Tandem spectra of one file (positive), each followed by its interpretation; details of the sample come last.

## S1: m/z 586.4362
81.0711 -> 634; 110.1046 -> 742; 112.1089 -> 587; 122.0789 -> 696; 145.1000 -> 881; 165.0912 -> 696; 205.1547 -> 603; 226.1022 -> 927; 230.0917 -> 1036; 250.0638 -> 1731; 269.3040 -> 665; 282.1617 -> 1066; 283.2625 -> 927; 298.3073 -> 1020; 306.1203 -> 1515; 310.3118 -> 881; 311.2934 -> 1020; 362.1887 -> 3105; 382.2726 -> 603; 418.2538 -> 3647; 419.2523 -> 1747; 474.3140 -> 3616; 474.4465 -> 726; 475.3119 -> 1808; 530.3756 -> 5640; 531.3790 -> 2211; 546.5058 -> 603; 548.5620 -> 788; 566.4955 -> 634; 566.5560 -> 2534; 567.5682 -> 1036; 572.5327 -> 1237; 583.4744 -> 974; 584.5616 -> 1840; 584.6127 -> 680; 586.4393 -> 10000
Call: Tentative composition C38H56N3O2+. Retention 8.6 min.

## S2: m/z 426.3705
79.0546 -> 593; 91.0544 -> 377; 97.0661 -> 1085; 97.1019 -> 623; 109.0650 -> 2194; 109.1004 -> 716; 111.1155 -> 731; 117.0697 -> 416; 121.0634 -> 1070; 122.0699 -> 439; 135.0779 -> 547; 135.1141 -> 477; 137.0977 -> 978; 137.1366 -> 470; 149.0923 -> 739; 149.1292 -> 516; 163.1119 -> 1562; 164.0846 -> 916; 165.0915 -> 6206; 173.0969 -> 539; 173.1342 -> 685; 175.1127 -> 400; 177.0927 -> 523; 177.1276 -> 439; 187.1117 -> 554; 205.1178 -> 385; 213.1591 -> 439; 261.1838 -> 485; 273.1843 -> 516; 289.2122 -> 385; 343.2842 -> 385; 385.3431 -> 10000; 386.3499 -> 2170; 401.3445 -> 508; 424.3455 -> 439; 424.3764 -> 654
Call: By mass alone: 163.1119 C11H15O+, 149.0923 C5H13N2O3+, 109.0650 C7H9O+, 97.1019 C7H13+, 79.0546 C6H7+. Retention 8.7 min.

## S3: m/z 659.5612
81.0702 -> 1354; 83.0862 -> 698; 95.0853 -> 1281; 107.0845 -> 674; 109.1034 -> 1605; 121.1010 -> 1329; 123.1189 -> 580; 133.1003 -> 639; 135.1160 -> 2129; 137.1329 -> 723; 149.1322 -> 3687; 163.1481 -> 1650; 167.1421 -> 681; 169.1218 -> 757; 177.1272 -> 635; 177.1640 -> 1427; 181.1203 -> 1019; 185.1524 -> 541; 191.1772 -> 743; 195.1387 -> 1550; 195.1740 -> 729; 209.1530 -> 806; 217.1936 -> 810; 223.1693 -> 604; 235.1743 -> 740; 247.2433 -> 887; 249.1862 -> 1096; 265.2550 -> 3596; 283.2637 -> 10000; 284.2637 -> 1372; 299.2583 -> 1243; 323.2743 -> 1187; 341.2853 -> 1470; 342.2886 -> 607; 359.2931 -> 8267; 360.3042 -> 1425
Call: Ion C42H75O5+, likely [M+H]+ of C42H74O5; structure open. Likely class: Steroids and steroid derivatives. Retention 8.7 min.
Peaks: m/z 81.0702 C6H9+; m/z 83.0862 C6H11+; m/z 95.0853 C7H11+; m/z 121.1010 C9H13+; m/z 135.1160 C10H15+; m/z 137.1329 C10H17+; m/z 149.1322 C11H17+; m/z 163.1481 C12H19+; m/z 169.1218 C10H17O2+; m/z 177.1272 C12H17O+; m/z 177.1640 C13H21+; m/z 195.1387 C12H19O2+; m/z 195.1740 C13H23O+; m/z 209.1530 C13H21O2+; m/z 223.1693 C14H23O2+; m/z 247.2433 C18H31+; m/z 249.1862 C16H25O2+; m/z 283.2637 C18H35O2+; m/z 299.2583 C18H35O3+; m/z 323.2743 C24H35+; m/z 341.2853 C24H37O+; m/z 359.2931 C24H39O2+; m/z 360.3042 C24H40O2+•

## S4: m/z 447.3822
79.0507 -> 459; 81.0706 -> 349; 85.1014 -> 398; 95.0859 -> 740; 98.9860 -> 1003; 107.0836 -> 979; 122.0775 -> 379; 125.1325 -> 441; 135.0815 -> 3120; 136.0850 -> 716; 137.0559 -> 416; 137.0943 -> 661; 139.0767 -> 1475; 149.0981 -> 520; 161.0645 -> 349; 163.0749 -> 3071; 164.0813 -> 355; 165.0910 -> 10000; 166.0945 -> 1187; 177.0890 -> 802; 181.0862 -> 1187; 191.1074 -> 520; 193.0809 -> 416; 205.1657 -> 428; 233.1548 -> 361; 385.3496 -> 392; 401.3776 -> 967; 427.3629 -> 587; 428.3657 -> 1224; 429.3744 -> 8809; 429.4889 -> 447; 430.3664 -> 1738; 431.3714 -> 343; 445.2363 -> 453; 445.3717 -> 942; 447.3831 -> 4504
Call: Ion C29H51O3+, likely [M+H]+ of C29H50O3; structure open. Retention 8.5 min.
Chance of each structure for C29H50O3 [M+H]+: Tocopherylquinone, CC1=C(C)C(=O)C(CCC(C)(O)CCCC(C)CCCC(C)CCCC(C)C)=C(C)C1=O, p=0.50; CC1=C(C)C(=O)C2(CCC(C)CCCC(C)CCCC(C)CCCC(C)C)OC2(C)C1=O, p=0.06; CC1=C(C)C2=C(CCC(C)(CCCC(C)CCCC(C)CCCC(C)C)O2)C(C)(O)C1=O, p=0.06; Cc1c(O)c(C)c2c(c1CO)OC(C)(CCCC(C)CCCC(C)CCCC(C)C)CC2, p=0.05; CC1=C(C)C(C)(O)C(=O)C2=C1OC(C)(CCCC(C)CCCC(C)CCCC(C)C)CC2, p=0.04; none of these, p=0.29
Peaks: m/z 95.0859 C7H11+; m/z 125.1325 C9H17+; m/z 135.0815 C9H11O+; m/z 163.0749 C10H11O2+; m/z 165.0910 C10H13O2+; m/z 181.0862 C10H13O3+; m/z 191.1074 C12H15O2+; m/z 401.3776 C28H49O+ (loss of CH2O2); m/z 428.3657 C29H48O2+•; m/z 429.3744 C29H49O2+ (loss of H2O); m/z 447.3831 C29H51O3+ precursor

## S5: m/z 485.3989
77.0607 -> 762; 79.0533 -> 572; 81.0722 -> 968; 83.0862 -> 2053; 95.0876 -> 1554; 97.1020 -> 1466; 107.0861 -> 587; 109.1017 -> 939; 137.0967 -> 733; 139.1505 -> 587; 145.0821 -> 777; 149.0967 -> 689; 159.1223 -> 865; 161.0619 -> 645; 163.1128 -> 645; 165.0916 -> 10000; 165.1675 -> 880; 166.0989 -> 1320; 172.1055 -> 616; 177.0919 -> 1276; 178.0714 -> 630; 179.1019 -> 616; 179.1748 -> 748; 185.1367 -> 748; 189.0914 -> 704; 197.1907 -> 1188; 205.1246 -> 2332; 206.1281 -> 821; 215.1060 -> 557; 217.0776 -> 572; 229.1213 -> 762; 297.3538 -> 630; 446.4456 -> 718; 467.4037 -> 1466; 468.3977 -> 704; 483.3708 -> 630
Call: Tentative composition C32H53O3+. Retention 8.6 min.
Chance of each structure for C32H52O3 [M+H]+: C=CC(=O)Oc1c(C)c(C)c2c(c1C)CCC(C)(CCCC(C)CCCC(C)CCCC(C)C)O2, p=0.12; none of these, p=0.88
Peaks: m/z 77.0607 C3H9O2+; m/z 79.0533 C6H7+; m/z 83.0862 C6H11+; m/z 97.1020 C7H13+; m/z 107.0861 C8H11+; m/z 109.1017 C8H13+; m/z 137.0967 C9H13O+; m/z 149.0967 C10H13O+; m/z 163.1128 C11H15O+; m/z 165.0916 C10H13O2+; m/z 166.0989 C10H14O2+•; m/z 177.0919 C11H13O2+; m/z 189.0914 C12H13O2+; m/z 197.1907 C13H25O+; m/z 215.1060 C14H15O2+

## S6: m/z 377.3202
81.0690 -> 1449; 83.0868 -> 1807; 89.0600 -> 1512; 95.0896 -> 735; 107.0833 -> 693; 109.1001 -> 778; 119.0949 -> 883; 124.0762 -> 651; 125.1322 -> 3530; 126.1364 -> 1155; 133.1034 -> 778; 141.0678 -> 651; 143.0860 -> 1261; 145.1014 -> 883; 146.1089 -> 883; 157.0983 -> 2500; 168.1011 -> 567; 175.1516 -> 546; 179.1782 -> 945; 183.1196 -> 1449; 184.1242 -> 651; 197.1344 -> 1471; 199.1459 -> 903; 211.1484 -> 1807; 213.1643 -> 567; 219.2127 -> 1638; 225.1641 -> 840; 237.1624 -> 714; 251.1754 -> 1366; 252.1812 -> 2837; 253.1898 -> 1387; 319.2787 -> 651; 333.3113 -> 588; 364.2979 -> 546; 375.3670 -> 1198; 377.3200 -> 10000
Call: Tentative composition C28H41+. Retention 8.6 min.

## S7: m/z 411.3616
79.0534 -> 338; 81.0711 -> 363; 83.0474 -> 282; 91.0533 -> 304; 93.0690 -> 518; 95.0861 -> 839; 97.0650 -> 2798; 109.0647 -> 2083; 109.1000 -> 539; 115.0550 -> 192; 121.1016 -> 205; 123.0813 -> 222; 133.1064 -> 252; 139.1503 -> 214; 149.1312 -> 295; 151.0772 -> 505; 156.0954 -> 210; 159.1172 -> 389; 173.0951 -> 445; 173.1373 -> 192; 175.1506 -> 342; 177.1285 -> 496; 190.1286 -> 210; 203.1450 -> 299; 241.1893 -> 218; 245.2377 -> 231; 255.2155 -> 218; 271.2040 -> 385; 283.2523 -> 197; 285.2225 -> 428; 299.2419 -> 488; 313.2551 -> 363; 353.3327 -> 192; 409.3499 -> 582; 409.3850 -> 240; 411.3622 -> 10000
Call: Tentative composition C29H47O+. Retention 8.5 min.
Chance of each structure for C29H46O [M+H]+: Stigmasta-4,22-dien-3-one, CCC(C=CC(C)C1CCC2C3CCC4=CC(=O)CCC4(C)C3CCC12C)C(C)C, p=0.20; C=C(CCC(C)C1CCC2C3CCC4=CC(=O)CCC4(C)C3CCC12C)C(C)(C)C, p=0.07; CC=C(CCC(C)C1CCC2C3CCC4=CC(=O)CCC4(C)C3CCC12C)C(C)C, p=0.06; C=C(C)C(C)(C)CCC(C)C1CCC2C3CCC4=CC(=O)CCC4(C)C3CCC12C, p=0.05; CCC(=CCC(C)C)C(C)C1CCC2C3CCC4=CC(=O)CCC4(C)C3CCC12C, p=0.04; none of these, p=0.58
Peaks: m/z 79.0534 C6H7+; m/z 91.0533 C7H7+; m/z 93.0690 C7H9+; m/z 95.0861 C7H11+; m/z 97.0650 C6H9O+; m/z 109.0647 C7H9O+; m/z 115.0550 C9H7+; m/z 121.1016 C9H13+; m/z 123.0813 C8H11O+; m/z 159.1172 C12H15+; m/z 177.1285 C12H17O+; m/z 285.2225 C20H29O+; m/z 411.3622 C29H47O+ precursor

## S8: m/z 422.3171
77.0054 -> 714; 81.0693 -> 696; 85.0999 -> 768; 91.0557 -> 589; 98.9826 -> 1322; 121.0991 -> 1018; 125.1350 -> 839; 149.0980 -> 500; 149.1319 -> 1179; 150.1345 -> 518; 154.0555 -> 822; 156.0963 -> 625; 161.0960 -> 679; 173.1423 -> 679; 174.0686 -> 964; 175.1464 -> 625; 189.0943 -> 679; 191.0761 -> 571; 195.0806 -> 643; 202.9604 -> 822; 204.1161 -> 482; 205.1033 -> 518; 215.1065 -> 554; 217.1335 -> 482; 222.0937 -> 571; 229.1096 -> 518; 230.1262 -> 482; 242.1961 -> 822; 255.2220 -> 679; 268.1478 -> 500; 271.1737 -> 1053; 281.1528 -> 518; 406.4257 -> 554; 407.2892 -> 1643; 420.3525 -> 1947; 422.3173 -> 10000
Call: By mass alone: 149.1319 C11H17+, 81.0693 C6H9+. Retention 8.5 min.

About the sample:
Source: Homo sapiens
Mass spectrometer: maXis
Study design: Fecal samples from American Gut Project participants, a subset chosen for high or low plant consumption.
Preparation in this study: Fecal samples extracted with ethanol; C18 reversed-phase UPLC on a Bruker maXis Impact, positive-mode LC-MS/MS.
Material: feces
Extract: ethanol
Method: C18 RP-UPLC, Bruker maXis Impact, positive mode
Data set: AGP high/low plant consumption subset
